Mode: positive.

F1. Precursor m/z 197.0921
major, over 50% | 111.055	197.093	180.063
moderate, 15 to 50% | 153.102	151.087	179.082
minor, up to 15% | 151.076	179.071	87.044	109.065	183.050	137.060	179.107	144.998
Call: Neutral losses: H2O to 179.082, CO2 to 153.102, CH2O2 to 151.087. Small ions: 111.055 C5H7N2O+, 87.044 C4H7O2+. Retention 571 s.

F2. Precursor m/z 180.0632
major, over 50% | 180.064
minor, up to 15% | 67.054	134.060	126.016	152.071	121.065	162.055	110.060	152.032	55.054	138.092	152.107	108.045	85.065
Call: Tentative composition C7H9F3NO+. May be an in-source fragment. Estimated probability 0.54. Retention 586 s.
Peak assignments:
55.054 = C4H7+
67.054 = C5H7+
85.065 = C5H9O+ (loss of C2F3N)
110.060 = C6H8NO+ (loss of CHF3)
126.016 = C3H3F3NO+ (loss of C4H6)
152.032 = C5H5F3NO+ (loss of C2H4)
180.064 = C7H9F3NO+ (precursor)

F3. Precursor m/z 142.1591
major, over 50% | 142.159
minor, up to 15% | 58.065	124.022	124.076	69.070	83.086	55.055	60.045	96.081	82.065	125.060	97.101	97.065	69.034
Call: Ion formula C9H20N+; adduct and structure open. Retention 573 s.

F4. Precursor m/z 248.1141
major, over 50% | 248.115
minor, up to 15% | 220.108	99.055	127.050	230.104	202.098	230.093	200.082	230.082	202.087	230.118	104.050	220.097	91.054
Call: Ion C11H14N5O2+, likely [M+H]+ of C11H13N5O2; structure open. Estimated probability 0.79. Retention 584 s.
Peak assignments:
91.054 = C7H7+
99.055 = C4H7N2O+
104.050 = C7H6N+
127.050 = C5H7N2O2+
230.104 = C11H12N5O+ (loss of H2O)
248.115 = C11H14N5O2+ (precursor)

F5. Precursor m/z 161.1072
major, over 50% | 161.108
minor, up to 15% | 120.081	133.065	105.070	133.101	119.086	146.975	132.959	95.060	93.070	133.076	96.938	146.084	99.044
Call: Tentative composition C10H13N2+. Retention 581 s.

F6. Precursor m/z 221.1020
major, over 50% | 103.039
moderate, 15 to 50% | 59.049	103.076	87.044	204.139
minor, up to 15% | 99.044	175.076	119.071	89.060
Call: Ion C9H17O6+, likely [M+H]+ of C9H16O6; structure open. Estimated probability 0.76. Retention 592 s.
Peak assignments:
59.049 = C3H7O+
87.044 = C4H7O2+
99.044 = C5H7O2+
103.039 = C4H7O3+
103.076 = C5H11O2+

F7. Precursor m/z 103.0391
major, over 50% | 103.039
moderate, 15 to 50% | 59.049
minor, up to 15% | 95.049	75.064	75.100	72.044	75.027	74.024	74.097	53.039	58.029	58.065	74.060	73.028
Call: Ion C4H7O3+, likely [M+H]+ of C4H6O3; structure open. Retention 591 s.

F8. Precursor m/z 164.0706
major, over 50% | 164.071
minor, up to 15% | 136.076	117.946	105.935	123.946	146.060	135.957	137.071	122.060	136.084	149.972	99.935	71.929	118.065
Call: Ion C9H10NO2+, likely [M+H]+ of C9H9NO2; structure open. Retention 580 s.

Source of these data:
Instrument: Q Exactive HF
Preparation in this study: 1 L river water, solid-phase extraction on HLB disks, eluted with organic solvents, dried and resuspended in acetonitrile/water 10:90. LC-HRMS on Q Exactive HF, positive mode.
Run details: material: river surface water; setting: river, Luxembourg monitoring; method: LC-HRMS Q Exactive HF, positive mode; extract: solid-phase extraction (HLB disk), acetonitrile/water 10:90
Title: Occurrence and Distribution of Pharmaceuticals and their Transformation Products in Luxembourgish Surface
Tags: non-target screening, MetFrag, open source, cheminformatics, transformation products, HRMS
